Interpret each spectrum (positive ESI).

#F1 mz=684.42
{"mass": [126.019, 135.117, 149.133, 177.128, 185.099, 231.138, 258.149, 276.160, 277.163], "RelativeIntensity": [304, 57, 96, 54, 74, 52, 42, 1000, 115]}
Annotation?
By mass alone: 126.019 C5H4NO3+. It comes off at 2154 s.

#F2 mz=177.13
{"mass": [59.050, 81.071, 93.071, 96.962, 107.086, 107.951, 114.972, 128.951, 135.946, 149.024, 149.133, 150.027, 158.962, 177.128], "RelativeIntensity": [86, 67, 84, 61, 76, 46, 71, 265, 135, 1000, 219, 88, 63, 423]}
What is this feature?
By mass alone: 93.071 C7H9+, 81.071 C6H9+, 59.050 C3H7O+. It comes off at 2154 s.

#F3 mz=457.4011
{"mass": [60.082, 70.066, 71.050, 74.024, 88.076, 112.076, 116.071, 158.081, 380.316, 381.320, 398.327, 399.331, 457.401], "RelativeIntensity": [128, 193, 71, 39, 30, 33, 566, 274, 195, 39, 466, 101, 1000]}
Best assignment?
By mass alone: 116.071 C5H10NO2+, 112.076 C6H10NO+, 88.076 C4H10NO+, 74.024 C2H4NO2+, 71.050 C4H7O+, 70.066 C4H8N+, 60.082 C3H10N+. It comes off at 2155 s.

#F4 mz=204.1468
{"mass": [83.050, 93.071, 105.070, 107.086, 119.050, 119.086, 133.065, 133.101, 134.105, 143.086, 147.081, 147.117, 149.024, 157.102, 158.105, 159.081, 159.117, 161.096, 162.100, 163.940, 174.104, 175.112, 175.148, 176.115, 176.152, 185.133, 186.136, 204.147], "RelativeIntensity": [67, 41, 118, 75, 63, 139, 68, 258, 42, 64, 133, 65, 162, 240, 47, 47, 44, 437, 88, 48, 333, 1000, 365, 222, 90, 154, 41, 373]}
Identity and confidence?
Ion formula C14H19O+; adduct and structure open. What was isolated is the M+1 isotope of that ion. It comes off at 2155 s.

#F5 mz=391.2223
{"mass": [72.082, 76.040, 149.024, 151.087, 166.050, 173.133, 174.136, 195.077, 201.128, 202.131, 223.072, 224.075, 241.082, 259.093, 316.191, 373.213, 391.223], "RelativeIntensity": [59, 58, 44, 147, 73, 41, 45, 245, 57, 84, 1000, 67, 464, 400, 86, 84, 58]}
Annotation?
By mass alone: 76.040 C2H6NO2+, 72.082 C4H10N+. It comes off at 2155 s.

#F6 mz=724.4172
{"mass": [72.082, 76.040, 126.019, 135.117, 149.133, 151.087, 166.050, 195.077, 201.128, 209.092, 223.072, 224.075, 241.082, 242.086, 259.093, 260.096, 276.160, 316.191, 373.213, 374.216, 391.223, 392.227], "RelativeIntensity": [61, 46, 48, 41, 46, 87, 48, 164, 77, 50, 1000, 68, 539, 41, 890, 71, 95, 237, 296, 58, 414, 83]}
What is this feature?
By mass alone: 72.082 C4H10N+. It comes off at 2156 s.

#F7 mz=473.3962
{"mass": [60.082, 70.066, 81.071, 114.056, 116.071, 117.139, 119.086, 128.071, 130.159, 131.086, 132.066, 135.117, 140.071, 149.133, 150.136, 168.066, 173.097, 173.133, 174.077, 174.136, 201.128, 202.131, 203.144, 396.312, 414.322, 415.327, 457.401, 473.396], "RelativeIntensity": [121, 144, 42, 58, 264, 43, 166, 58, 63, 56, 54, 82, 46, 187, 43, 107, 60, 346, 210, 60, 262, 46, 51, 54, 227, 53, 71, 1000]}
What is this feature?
By mass alone: 132.066 C5H10NO3+, 131.086 C10H11+, 130.159 C8H20N+, 128.071 C6H10NO2+, 119.086 C9H11+, 117.139 C6H17N2+, 116.071 C5H10NO2+, 114.056 C5H8NO2+, 81.071 C6H9+, 70.066 C4H8N+, 60.082 C3H10N+. It comes off at 2157 s.

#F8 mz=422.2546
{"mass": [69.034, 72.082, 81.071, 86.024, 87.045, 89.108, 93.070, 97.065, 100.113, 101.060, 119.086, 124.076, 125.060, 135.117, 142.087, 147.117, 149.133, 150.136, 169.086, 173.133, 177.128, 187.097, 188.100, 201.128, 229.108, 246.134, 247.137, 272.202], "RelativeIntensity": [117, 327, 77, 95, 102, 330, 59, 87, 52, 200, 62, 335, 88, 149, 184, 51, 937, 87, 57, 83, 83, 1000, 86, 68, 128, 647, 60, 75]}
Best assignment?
By mass alone: 147.117 C11H15+, 125.060 C7H9O2+, 124.076 C7H10NO+, 119.086 C9H11+, 101.060 C5H9O2+, 100.113 C6H14N+, 97.065 C6H9O+, 93.070 C7H9+, 89.108 C4H13N2+, 87.045 C4H7O2+, 86.024 C3H4NO2+, 81.071 C6H9+, 72.082 C4H10N+, 69.034 C4H5O+. It comes off at 2157 s.

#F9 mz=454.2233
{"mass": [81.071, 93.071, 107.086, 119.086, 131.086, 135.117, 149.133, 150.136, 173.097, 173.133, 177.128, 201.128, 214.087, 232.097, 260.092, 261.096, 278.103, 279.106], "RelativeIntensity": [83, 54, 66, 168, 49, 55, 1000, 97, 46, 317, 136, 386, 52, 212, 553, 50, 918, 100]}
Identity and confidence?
By mass alone: 119.086 C9H11+, 107.086 C8H11+, 93.071 C7H9+, 81.071 C6H9+. It comes off at 2158 s.

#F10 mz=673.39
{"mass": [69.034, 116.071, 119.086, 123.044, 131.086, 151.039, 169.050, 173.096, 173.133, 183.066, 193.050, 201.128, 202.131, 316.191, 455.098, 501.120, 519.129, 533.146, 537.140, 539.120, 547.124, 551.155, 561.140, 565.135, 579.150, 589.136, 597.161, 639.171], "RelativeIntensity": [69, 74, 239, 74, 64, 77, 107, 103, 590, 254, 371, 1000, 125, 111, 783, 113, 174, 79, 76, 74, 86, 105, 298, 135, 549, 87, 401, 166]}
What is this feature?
By mass alone: 131.086 C10H11+, 123.044 C7H7O2+, 119.086 C9H11+, 116.071 C5H10NO2+, 69.034 C4H5O+. It comes off at 2158 s.

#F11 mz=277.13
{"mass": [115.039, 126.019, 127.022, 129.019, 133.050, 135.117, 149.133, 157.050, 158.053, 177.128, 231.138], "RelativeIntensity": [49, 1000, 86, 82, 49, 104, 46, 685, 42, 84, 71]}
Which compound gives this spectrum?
By mass alone: 126.019 C5H4NO3+. It comes off at 2158 s.

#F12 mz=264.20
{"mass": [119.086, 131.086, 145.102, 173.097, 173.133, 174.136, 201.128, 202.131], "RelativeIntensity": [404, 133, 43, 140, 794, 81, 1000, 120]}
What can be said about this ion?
Unknown. It comes off at 2159 s.

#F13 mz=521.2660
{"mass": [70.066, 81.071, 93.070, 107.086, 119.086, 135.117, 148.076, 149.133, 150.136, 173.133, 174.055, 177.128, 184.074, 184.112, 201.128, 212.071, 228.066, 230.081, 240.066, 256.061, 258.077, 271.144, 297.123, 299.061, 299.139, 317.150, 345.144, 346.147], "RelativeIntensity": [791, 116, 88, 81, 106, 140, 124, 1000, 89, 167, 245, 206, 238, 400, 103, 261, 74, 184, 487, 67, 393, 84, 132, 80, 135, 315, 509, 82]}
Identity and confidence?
By mass alone: 119.086 C9H11+, 107.086 C8H11+, 93.070 C7H9+, 81.071 C6H9+, 70.066 C4H8N+. It comes off at 2159 s.

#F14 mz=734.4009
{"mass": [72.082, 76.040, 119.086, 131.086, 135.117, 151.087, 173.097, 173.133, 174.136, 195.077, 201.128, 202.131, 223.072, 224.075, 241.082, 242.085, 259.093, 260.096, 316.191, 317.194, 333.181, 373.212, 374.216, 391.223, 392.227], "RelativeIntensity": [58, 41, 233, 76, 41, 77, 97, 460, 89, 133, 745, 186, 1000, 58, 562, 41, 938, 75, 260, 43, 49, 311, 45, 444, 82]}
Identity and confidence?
By mass alone: 151.087 C8H11N2O+, 131.086 C10H11+, 119.086 C9H11+, 72.082 C4H10N+. It comes off at 2159 s.

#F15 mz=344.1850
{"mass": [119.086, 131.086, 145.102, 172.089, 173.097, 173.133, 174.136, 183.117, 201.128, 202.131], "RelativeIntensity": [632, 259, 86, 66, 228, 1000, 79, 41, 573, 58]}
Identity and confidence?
By mass alone: 145.102 C11H13+, 131.086 C10H11+, 119.086 C9H11+. It comes off at 2160 s.

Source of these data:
Species: Aspergillus aculeatus
MS platform: Q Exactive
Study design: Fungal artificial chromosome mass spectrometry (FAC-MS) study in which Aspergillus species extracts are used to detect metabolites from heterologously expressed biosynthetic gene clusters. Runs cover A. aculeatus, A. terreus and A. wentii, four each.
Project: FAC-MS A terreus
MassIVE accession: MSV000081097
